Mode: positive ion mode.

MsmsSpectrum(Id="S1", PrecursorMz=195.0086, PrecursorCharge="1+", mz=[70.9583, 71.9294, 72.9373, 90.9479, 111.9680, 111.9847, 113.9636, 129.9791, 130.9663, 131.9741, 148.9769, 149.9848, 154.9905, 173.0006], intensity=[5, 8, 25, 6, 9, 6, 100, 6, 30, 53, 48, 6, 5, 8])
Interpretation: Reads as inorganic or metal-containing ion. Estimated probability 0.80. Elutes at 10.7 min.

MsmsSpectrum(Id="S2", PrecursorMz=565.5664, PrecursorCharge="1+", mz=[61.0894, 281.2941, 282.2780, 299.3051, 309.3258, 310.3096, 396.8475], intensity=[5, 16, 93, 27, 16, 100, 7], annotation=["", "C18H37N2+", "C18H36NO+", "C18H39N2O+", "C20H41N2+", "C20H40NO+", ""])
Interpretation: Tentatively N-[2-(hexadecanoylamino)ethyl]octadecanamide, CCCCCCCCCCCCCCCCCC(=O)NCCNC(=O)CCCCCCCCCCCCCCC or a related isomer (C36H72N2O2, [M+H]+). Likely class: Fatty Acyls. Estimated probability 0.52. Elutes at 10.7 min.
Chance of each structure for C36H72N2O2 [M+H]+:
- 0.42 N-[2-(hexadecanoylamino)ethyl]octadecanamide, CCCCCCCCCCCCCCCCCC(=O)NCCNC(=O)CCCCCCCCCCCCCCC
- 0.58 none of these

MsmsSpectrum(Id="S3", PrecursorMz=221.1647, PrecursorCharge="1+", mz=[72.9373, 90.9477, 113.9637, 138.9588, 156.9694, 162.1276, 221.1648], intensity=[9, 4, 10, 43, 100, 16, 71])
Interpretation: Reads as inorganic or metal-containing ion. Estimated probability 0.80. Elutes at 10.7 min.

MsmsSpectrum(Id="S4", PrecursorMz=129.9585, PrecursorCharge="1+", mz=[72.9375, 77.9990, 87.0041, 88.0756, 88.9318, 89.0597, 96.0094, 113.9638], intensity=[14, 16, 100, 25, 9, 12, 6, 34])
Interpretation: Formula: undetermined. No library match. Elutes at 10.7 min.

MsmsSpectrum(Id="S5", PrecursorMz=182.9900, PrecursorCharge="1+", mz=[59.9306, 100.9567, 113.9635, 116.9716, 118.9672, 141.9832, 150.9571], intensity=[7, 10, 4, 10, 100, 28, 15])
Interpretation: Reads as inorganic or metal-containing ion. Estimated probability 0.80. Elutes at 10.7 min.

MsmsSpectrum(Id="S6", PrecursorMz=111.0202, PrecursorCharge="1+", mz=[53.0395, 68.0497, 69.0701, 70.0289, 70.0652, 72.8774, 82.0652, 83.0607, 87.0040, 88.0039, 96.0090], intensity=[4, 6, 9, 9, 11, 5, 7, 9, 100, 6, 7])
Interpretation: Formula: undetermined. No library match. Elutes at 10.7 min.

MsmsSpectrum(Id="S7", PrecursorMz=537.5344, PrecursorCharge="1+", mz=[281.2946, 282.2782, 283.2817, 299.3058], intensity=[30, 100, 9, 22], annotation=["C18H37N2+", "C18H36NO+", "", "C18H39N2O+"])
Interpretation: Tentatively N-[2-(hexadecanoylamino)ethyl]hexadecanamide, CCCCCCCCCCCCCCCC(=O)NCCNC(=O)CCCCCCCCCCCCCCC or a related isomer (C34H68N2O2, [M+H]+). Estimated probability 0.51. Elutes at 10.8 min.
Chance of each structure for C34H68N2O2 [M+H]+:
- 0.39 N-[2-(hexadecanoylamino)ethyl]hexadecanamide, CCCCCCCCCCCCCCCC(=O)NCCNC(=O)CCCCCCCCCCCCCCC
- 0.61 none of these

MsmsSpectrum(Id="S8", PrecursorMz=593.5976, PrecursorCharge="1+", mz=[199.7977, 309.3257, 310.3096, 310.3420, 311.3129, 327.3365, 451.5302, 510.6848], intensity=[5, 39, 100, 7, 17, 17, 5, 4], annotation=["", "C20H41N2+", "C20H40NO+", "", "", "C20H43N2O+", "", ""])
Interpretation: Tentatively CCCCCCCCCCCCCCCCCC(=O)NCCNC(=O)CCCCCCCCCCCCCCCCC or a related isomer (C38H76N2O2, [M+H]+). Likely class: Fatty Acyls. Estimated probability 0.52. Elutes at 10.8 min.
Chance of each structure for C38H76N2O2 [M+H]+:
- 0.44 CCCCCCCCCCCCCCCCCC(=O)NCCNC(=O)CCCCCCCCCCCCCCCCC
- 0.56 none of these

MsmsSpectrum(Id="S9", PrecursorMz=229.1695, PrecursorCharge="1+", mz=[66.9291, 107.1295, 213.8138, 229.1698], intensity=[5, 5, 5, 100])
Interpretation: Best ion formula, uncertain: C15H21N2+. This scan alone may not settle the call. Elutes at 10.9 min.

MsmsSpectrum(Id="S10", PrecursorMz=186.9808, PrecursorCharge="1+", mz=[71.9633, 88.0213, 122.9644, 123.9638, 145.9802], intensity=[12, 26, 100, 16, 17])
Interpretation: Reads as inorganic or metal-containing ion. Estimated probability 0.80. Elutes at 10.9 min.

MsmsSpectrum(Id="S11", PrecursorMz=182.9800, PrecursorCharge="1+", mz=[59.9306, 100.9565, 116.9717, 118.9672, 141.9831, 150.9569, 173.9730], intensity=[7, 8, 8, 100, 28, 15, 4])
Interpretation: Reads as inorganic or metal-containing ion. Estimated probability 0.80. Elutes at 10.9 min.

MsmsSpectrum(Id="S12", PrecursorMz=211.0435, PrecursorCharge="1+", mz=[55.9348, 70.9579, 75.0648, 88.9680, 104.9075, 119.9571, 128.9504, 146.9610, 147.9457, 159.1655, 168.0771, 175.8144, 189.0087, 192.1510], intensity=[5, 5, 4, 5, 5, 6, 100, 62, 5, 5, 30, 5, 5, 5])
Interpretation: Reads as inorganic or metal-containing ion. Estimated probability 0.80. Elutes at 10.9 min.

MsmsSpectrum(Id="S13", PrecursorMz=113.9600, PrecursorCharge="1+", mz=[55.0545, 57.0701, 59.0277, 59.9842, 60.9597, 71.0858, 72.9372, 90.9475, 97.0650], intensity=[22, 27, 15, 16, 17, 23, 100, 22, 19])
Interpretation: Reads as inorganic or metal-containing ion. This scan alone may not settle the call. Estimated probability 0.78. Elutes at 10.9 min.

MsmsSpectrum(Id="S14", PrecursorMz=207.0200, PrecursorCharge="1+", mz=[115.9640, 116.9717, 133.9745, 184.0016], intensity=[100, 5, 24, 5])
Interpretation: Reads as inorganic or metal-containing ion. This scan alone may not settle the call. Estimated probability 0.78. Elutes at 11.0 min.

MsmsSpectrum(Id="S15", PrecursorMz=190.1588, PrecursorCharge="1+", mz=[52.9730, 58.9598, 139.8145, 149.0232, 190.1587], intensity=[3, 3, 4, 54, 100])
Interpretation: Best ion formula, uncertain: C13H20N+. Elutes at 11.0 min.

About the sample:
Instrument: Q Exactive
Study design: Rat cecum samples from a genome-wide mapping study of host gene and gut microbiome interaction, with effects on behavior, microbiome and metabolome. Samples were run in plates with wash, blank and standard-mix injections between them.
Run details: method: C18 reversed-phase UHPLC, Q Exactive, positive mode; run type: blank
Data set: SEED - Rat Cecum
Repository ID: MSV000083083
